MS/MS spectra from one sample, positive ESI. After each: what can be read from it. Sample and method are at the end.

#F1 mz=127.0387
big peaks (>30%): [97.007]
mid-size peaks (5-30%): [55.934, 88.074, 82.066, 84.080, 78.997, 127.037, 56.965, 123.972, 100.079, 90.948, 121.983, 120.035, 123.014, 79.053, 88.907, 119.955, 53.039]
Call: Low-mass fragments fit 79.053 C6H7+, 53.039 C4H5+. No confident formula. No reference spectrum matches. Retention 2.5 min.

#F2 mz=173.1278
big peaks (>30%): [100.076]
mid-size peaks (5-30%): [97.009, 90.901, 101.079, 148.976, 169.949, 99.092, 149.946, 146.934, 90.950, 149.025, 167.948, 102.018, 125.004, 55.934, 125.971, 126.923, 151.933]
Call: Best ion formula, uncertain: C8H17N2O2+. Confidence 0.81. Retention 1.1 min.

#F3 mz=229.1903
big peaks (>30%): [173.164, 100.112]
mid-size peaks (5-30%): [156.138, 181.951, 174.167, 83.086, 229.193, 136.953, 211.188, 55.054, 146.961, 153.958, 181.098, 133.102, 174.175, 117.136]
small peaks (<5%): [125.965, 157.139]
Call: Best ion formula, uncertain: C12H25N2O2+. The call may need more than this one scan. Confidence 0.64. Retention 6.0 min.
Structure candidates for C12H24N2O2 [M+H]+, most likely first: N-[6-(propanoylamino)hexyl]propanamide, CCC(=O)NCCCCCCNC(=O)CC: 0.39; not listed: 0.61

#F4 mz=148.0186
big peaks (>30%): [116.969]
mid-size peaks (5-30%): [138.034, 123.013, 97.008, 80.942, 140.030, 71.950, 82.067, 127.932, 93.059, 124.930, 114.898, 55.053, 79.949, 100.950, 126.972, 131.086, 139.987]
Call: No confident formula. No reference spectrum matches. Retention 5.8 min.

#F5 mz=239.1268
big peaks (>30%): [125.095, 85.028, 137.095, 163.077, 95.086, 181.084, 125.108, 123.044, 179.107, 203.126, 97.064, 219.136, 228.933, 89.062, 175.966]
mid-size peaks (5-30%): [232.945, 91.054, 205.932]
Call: Best ion formula, uncertain: C13H19O4+. Retention 7.2 min.

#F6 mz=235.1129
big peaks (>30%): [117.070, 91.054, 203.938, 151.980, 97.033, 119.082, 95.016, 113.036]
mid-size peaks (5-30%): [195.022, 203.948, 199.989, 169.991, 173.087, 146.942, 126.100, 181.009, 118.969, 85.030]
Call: Low-mass fragments fit 119.082 C4H11N2O2+, 117.070 C9H9+, 91.054 C7H7+. No confident formula. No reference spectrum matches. Retention 7.1 min.

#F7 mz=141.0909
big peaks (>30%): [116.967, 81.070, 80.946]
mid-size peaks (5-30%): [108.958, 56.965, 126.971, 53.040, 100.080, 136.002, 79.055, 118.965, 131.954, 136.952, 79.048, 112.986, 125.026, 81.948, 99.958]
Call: Precursor loses C2H4O2 to 81.070. Best ion formula, uncertain: C8H13O2+. Much of the strong signal is not assigned to this ion. Retention 5.8 min.

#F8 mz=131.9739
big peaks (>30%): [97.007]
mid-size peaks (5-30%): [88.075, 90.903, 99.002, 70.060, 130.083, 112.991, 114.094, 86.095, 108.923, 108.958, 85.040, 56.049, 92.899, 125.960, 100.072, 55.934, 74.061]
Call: No confident formula. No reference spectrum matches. Retention 4.0 min.

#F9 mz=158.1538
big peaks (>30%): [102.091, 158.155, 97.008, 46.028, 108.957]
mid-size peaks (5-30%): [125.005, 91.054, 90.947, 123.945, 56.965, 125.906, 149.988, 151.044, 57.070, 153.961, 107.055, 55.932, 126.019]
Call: Precursor loses C4H8 to 102.091. The ion is C9H20NO+. Much of the strong signal is not assigned to this ion. Retention 8.1 min.

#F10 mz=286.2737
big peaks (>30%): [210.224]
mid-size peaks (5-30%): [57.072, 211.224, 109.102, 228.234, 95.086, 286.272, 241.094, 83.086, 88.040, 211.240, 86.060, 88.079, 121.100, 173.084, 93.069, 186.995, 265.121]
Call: C17H36NO2+; most likely C17H35NO2 as [M+H]+. No structure assigned. Retention 8.1 min.

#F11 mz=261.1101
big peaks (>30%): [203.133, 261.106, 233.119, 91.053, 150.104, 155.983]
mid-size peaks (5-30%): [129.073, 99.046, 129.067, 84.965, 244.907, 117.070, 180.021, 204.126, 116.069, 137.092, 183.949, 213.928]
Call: Precursor loses C5H8O4 to 129.067. Low-mass fragments fit 117.070 C9H9+. No confident formula. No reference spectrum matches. Retention 7.2 min.

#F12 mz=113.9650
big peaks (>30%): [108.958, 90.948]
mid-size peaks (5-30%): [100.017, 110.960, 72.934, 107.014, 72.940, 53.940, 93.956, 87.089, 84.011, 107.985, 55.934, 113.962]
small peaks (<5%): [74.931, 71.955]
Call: Likely inorganic or metal-containing ion. Confidence 0.80. Retention 7.5 min.

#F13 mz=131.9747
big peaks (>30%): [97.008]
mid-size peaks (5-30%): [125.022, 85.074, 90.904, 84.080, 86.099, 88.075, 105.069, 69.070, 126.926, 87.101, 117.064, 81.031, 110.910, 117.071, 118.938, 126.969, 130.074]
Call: No confident formula. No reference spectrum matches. Retention 7.1 min.

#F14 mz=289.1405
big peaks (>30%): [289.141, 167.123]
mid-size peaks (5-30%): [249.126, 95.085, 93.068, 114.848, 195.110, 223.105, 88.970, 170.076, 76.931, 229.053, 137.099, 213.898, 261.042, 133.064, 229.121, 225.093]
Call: Best ion formula, uncertain: C15H22NaO4+. Much of the strong signal is not assigned to this ion. Retention 7.7 min.

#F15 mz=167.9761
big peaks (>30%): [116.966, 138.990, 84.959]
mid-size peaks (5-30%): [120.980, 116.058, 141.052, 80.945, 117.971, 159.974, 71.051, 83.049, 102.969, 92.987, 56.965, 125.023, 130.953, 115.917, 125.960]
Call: Likely inorganic or metal-containing ion. Confidence 0.65. Retention 3.6 min.

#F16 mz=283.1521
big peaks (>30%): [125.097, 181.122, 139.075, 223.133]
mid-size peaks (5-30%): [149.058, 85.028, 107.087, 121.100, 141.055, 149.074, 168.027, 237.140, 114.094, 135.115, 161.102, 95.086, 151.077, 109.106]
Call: Precursor loses C6H10O5 to 121.100. Best ion formula, uncertain: C15H23O5+. This scan alone may not settle the call. Retention 8.1 min.

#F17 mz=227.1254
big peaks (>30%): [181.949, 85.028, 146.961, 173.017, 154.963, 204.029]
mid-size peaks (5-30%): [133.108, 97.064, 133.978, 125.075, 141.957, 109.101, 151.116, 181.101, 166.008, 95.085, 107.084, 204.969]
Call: Low-mass fragments fit 109.101 C8H13+, 85.028 C4H5O2+. No confident formula. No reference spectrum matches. Retention 7.6 min.

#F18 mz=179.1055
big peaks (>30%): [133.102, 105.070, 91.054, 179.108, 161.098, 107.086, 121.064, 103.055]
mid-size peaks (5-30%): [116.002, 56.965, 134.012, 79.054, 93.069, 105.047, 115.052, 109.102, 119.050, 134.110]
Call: C11H15O2+; most likely C11H14O2 as [M+H]+. No structure assigned. Confidence 0.83. Retention 6.0 min.

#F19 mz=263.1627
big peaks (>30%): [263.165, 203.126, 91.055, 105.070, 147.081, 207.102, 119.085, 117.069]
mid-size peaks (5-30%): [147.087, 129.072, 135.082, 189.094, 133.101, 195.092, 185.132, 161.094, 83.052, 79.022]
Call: Best ion formula, uncertain: C16H23O3+. This scan alone may not settle the call. Much of the strong signal is not assigned to this ion. Retention 8.0 min.

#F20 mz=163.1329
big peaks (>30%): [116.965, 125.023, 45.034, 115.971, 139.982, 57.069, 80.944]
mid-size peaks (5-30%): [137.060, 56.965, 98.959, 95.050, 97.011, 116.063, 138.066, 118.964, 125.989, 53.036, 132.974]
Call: Best ion formula, uncertain: C8H19O3+. Much of the strong signal is not assigned to this ion. Retention 6.1 min.

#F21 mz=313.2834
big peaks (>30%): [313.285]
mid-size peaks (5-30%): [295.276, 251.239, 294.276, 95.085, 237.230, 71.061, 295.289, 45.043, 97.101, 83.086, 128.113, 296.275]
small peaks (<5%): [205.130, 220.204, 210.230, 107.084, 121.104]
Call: Best ion formula, uncertain: C18H37N2O2+. This scan alone may not settle the call. Retention 8.2 min.

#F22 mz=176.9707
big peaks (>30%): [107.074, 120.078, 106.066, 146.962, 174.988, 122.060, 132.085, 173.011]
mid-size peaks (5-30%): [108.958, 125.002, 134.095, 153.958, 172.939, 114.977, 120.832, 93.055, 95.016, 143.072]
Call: No confident formula. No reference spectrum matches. Retention 1.4 min.

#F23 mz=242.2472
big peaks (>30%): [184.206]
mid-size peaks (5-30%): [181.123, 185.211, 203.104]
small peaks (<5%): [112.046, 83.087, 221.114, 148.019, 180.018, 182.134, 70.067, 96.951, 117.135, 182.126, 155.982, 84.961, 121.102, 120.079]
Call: Best ion formula, uncertain: C15H32NO+. Confidence 0.83. Retention 8.1 min.

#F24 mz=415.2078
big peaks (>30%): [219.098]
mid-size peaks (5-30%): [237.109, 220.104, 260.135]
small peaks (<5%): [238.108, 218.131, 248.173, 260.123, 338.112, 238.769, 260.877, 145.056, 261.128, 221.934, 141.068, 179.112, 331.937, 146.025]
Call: Likely Loliolide, CC1(C)CC(O)CC2(C)OC(=O)C=C12 (C11H16O3, [2M+Na]+). This ion alone may not settle the call. Confidence 0.80. Retention 6.0 min.

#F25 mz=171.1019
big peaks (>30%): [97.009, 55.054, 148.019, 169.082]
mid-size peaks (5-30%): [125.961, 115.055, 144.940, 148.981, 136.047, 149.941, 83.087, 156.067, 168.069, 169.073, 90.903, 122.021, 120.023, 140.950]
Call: The ion is C9H15O3+. This scan alone may not settle the call. Much of the strong signal is not assigned to this ion. Retention 5.5 min.

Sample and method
Sample origin: Dictyotales
Mass spectrometer: UHPLC-ESI-MS qTof
Preparation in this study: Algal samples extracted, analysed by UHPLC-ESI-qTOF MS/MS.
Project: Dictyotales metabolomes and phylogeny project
